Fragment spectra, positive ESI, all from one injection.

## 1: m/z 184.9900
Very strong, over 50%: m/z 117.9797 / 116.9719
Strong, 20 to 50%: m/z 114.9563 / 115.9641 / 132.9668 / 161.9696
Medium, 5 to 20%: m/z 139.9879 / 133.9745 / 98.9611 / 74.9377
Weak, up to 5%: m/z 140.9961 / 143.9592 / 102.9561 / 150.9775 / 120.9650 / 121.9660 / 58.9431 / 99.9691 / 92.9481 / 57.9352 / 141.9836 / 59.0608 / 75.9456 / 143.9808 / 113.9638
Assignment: Likely inorganic or metal-containing ion. RT = 334 s

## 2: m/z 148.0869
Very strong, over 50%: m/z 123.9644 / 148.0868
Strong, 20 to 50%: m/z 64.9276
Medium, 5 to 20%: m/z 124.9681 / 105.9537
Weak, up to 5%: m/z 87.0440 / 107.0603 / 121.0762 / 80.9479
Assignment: Tentative composition C8H10N3+. This scan alone may not settle the call. Some main peaks are unassigned, so the spectrum may be mixed. RT = 334 s

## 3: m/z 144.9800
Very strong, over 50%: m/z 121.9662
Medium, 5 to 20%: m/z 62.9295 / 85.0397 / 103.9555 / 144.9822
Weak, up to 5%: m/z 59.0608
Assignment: Likely inorganic or metal-containing ion. This scan alone may not settle the call. RT = 338 s

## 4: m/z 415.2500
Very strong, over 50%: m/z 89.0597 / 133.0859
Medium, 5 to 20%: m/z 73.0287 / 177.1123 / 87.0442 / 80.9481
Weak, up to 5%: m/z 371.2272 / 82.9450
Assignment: Candidate ion formulas, none certain: C22H39O5S+ 0.67. If right, neutral C22H38O5S, [M+H]+. If C22H39O5S+: main product ions: 87.0442 C4H7O2+, 73.0287 C3H5O2+. RT = 337 s

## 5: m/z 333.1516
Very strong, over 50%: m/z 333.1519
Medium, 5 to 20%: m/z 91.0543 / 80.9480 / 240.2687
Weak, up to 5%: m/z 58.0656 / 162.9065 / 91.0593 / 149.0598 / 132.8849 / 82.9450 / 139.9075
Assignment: Ion formula C13H26NaO8+; adduct and structure open. Another ion of the same compound would help confirm this. RT = 335 s

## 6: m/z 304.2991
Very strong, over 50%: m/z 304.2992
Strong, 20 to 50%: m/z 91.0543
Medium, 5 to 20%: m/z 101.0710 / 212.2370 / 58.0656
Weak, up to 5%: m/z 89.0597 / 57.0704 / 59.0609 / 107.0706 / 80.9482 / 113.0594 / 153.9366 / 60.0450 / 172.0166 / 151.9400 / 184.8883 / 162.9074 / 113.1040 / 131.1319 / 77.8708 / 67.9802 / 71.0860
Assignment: [M]+ of C21H38N; probably Benzododecinium, CCCCCCCCCCCC[N+](C)(C)Cc1ccccc1 or a near isomer. Likely class: Benzene and substituted derivatives. RT = 329 s.
Possible structures for C21H38N [M]+ (probability): Benzododecinium, CCCCCCCCCCCC[N+](C)(C)Cc1ccccc1 (70%); none of these (30%)
Fragment ions: m/z 57.0704 C4H9+; m/z 58.0656 C3H8N+; m/z 91.0543 C7H7+; m/z 212.2370 C14H30N+ (C7H8 lost); m/z 304.2992 precursor

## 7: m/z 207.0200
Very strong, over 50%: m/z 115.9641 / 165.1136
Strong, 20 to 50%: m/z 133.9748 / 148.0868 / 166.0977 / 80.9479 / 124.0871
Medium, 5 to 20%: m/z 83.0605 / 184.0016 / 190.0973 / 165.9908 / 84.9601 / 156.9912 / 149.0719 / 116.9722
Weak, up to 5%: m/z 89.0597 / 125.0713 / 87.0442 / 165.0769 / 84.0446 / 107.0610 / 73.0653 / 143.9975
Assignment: No confident match or formula. RT = 334 s

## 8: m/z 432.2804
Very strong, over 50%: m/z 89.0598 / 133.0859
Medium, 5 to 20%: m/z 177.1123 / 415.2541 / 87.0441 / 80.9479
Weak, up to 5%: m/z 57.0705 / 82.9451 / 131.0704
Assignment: [M+NH4]+ of C18H38O10, probably Nonaethylene glycol, OCCOCCOCCOCCOCCOCCOCCOCCOCCO. Likely class: Organooxygen compounds. RT = 332 s.
Possible structures for C18H38O10 [M+NH4]+ (probability): Nonaethylene glycol, OCCOCCOCCOCCOCCOCCOCCOCCOCCO (88%); none of these (12%)
Fragment ions: m/z 57.0705 C4H9+; m/z 87.0441 C4H7O2+; m/z 89.0598 C4H9O2+ from *CCOCCO; m/z 133.0859 C6H13O3+ from *CCOCCOCCO; m/z 177.1123 C8H17O4+ from *CCOCCOCCOCCO; m/z 415.2541 C18H39O10+ (NH3 lost)

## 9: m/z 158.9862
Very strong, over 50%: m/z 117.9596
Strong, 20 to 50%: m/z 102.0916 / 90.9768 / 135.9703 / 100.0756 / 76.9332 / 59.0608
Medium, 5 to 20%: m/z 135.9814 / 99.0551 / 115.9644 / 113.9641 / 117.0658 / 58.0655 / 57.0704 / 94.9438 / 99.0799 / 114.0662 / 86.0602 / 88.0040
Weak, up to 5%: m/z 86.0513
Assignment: Likely inorganic or metal-containing ion. RT = 335 s

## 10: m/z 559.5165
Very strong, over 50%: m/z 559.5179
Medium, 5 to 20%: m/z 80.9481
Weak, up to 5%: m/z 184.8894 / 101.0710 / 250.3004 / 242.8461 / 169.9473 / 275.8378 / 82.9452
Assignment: Ion formula C34H68N2NaO2+; adduct and structure open. Another ion of the same compound would help confirm this. RT = 337 s

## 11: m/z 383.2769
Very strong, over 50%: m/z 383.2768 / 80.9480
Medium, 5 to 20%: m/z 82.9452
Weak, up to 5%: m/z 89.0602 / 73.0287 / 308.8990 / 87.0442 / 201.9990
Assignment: Tentative composition C22H39O5+. This scan alone may not settle the call. RT = 337 s

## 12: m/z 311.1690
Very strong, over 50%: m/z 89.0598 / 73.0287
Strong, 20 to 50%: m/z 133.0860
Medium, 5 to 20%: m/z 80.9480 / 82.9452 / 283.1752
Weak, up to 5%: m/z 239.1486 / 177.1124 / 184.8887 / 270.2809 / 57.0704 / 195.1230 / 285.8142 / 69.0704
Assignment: Tentatively O=COCCOCCOCCOCCOCCOCCO (C13H26O8, [M+H]+). RT = 336 s.
Possible structures for C13H26O8 [M+H]+ (probability): O=COCCOCCOCCOCCOCCOCCO (64%); O=C(O)CCOCCOCCOCCOCCOCCO (4%); none of these (32%)
Fragment ions: m/z 73.0287 C3H5O2+; m/z 89.0598 C4H9O2+; m/z 133.0860 C6H13O3+; m/z 177.1124 C8H17O4+; m/z 239.1486 C10H23O6+ (C3H4O2 lost); m/z 283.1752 C12H27O7+ (CO lost)

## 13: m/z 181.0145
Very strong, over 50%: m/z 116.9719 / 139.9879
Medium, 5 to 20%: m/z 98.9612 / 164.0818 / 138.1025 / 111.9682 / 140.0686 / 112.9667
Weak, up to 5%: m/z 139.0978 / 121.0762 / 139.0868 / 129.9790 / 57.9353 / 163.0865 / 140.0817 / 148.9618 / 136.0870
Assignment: Probably not a sample metabolite as such: nickel adduct ion, NiC6H9N3+. RT = 338 s

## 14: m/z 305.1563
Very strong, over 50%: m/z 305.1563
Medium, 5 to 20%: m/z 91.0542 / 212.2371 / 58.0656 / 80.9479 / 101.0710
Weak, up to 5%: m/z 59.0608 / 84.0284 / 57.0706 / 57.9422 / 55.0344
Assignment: Ion formula C12H26NaO7+; adduct and structure open. Another ion of the same compound would help confirm this. RT = 333 s

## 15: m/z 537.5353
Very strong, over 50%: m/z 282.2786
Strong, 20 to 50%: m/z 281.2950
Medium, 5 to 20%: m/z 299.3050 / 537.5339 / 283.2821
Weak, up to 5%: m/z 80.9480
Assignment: Tentatively N-[2-(hexadecanoylamino)ethyl]hexadecanamide, CCCCCCCCCCCCCCCC(=O)NCCNC(=O)CCCCCCCCCCCCCCC or a related isomer (C34H68N2O2, [M+H]+). Likely class: Fatty Acyls. RT = 337 s.
Possible structures for C34H68N2O2 [M+H]+ (probability): N-[2-(hexadecanoylamino)ethyl]hexadecanamide, CCCCCCCCCCCCCCCC(=O)NCCNC(=O)CCCCCCCCCCCCCCC (68%); none of these (32%)
Fragment ions: m/z 281.2950 C18H37N2+; m/z 282.2786 C18H36NO+; m/z 299.3050 C18H39N2O+; m/z 537.5339 precursor

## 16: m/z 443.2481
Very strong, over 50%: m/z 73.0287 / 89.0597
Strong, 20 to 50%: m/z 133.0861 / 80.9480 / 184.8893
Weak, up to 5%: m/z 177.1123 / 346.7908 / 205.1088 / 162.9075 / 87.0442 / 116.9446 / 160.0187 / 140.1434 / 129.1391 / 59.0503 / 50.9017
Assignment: Likely formula C19H38O11 ([M+H]+, ion C19H39O11+). RT = 333 s.
Possible structures for C19H38O11 [M+H]+ (probability): O=COCCOCCOCCOCCOCCOCCOCCOCCOCCO (in silico) (17%); O=C(O)CCOCCOCCOCCOCCOCCOCCOCCOCCO (5%); none of these (78%)
Fragment ions: m/z 73.0287 C3H5O2+; m/z 89.0597 C4H9O2+; m/z 133.0861 C6H13O3+; m/z 177.1123 C8H17O4+

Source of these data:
MS platform: Q Exactive
Method: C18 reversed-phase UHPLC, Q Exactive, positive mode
Run type: blank
Study: EMP 500 Metabolomics
